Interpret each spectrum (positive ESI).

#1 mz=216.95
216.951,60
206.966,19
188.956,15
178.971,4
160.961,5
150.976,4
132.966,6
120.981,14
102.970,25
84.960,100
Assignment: Reads as inorganic or metal-containing ion. Eluted at 0.6 min.

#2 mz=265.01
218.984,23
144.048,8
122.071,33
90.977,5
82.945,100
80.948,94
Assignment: Reads as inorganic or metal-containing ion. Eluted at 0.6 min.

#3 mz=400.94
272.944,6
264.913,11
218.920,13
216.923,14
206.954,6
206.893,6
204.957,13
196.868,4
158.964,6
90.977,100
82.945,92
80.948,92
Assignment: Reads as inorganic or metal-containing ion. Eluted at 0.6 min.

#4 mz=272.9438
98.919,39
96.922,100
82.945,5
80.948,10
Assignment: Reads as inorganic or metal-containing ion. Eluted at 0.6 min.

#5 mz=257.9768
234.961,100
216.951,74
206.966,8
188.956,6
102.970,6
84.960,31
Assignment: Reads as inorganic or metal-containing ion. Eluted at 0.6 min.

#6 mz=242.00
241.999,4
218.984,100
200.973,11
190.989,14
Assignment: Reads as inorganic or metal-containing ion. Eluted at 0.6 min.

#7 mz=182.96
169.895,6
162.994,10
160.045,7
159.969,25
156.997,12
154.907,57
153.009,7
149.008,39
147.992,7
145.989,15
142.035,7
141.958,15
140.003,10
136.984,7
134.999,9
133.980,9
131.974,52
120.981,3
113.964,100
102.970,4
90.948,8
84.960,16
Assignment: Reads as inorganic or metal-containing ion. This scan alone may not settle the call. Eluted at 0.6 min.

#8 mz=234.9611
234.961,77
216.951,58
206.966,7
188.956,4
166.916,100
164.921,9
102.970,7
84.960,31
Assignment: Reads as inorganic or metal-containing ion. Eluted at 0.6 min.

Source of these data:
Source given for the study: environmental samples
Acquired on: Q Exactive
Preparation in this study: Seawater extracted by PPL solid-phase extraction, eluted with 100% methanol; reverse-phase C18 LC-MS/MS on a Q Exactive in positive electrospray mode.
Sample metadata: extract: PPL solid-phase extraction, methanol elution; latitude and longitude as deposited: 34.85 N, 121.60 W; material: seawater dissolved organic matter; method: C18 reverse phase, positive ESI, Q Exactive
Project: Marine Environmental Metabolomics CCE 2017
